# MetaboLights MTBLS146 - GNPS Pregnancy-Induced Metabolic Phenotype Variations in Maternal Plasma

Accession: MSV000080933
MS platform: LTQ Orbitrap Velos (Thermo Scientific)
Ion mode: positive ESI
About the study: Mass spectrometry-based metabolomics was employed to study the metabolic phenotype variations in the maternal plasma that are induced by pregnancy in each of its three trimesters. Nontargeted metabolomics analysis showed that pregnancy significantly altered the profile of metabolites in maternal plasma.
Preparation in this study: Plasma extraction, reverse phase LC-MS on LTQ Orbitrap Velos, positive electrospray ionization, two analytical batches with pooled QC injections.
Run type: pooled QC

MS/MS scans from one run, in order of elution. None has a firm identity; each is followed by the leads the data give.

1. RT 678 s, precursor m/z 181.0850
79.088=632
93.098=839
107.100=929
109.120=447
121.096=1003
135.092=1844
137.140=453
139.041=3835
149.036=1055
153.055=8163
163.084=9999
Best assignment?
Tentative composition C10H13O3+. A better scan would help confirm this. Some main peaks are unassigned, so the spectrum may be mixed.

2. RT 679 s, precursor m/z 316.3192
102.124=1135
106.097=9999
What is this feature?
Tentative composition C19H42NO2+. A better scan would help confirm this. Some main peaks are unassigned, so the spectrum may be mixed.

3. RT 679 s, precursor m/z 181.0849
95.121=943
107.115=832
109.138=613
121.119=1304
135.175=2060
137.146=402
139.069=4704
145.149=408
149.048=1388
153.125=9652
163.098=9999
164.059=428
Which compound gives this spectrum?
Tentative composition C10H13O3+. A better scan would help confirm this. Some main peaks are unassigned, so the spectrum may be mixed.

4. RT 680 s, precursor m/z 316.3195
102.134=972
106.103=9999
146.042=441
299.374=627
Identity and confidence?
Tentative composition C19H42NO2+. A better scan would help confirm this. Some main peaks are unassigned, so the spectrum may be mixed.

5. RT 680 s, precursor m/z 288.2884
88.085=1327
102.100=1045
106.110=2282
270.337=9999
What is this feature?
Tentative composition C17H38NO2+. A better scan would help confirm this. Some main peaks are unassigned, so the spectrum may be mixed.

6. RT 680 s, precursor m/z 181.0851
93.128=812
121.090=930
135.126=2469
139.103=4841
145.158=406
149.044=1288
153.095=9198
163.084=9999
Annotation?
Tentative composition C10H13O3+. A better scan would help confirm this. Some main peaks are unassigned, so the spectrum may be mixed.

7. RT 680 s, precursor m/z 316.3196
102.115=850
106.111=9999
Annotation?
Tentative composition C19H42NO2+. A better scan would help confirm this. Some main peaks are unassigned, so the spectrum may be mixed.

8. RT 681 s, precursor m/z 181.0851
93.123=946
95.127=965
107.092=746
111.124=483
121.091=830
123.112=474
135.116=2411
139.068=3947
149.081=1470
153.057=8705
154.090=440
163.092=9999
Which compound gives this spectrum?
Tentative composition C10H13O3+. A better scan would help confirm this. Some main peaks are unassigned, so the spectrum may be mixed.

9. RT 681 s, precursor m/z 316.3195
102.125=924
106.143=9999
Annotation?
Tentative composition C19H42NO2+. A better scan would help confirm this. Some main peaks are unassigned, so the spectrum may be mixed.

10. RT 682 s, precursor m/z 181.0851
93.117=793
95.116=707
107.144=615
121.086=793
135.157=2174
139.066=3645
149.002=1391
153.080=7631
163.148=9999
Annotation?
Tentative composition C10H13O3+. A better scan would help confirm this. Some main peaks are unassigned, so the spectrum may be mixed.

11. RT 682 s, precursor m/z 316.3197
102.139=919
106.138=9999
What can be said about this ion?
Tentative composition C19H42NO2+. A better scan would help confirm this. Some main peaks are unassigned, so the spectrum may be mixed.

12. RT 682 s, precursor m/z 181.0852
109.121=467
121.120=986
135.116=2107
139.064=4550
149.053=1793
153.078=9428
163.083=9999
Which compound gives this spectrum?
Tentative composition C10H13O3+. A better scan would help confirm this. Some main peaks are unassigned, so the spectrum may be mixed.

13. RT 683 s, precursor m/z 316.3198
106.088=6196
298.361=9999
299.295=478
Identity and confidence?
Tentative composition C19H42NO2+. A better scan would help confirm this. Some main peaks are unassigned, so the spectrum may be mixed.

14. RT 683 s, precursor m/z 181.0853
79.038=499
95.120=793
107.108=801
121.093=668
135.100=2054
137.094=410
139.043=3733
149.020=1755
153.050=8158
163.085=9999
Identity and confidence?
Tentative composition C10H13O3+. A better scan would help confirm this. Some main peaks are unassigned, so the spectrum may be mixed.

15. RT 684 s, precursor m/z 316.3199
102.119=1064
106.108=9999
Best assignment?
Tentative composition C19H42NO2+. A better scan would help confirm this. Some main peaks are unassigned, so the spectrum may be mixed.
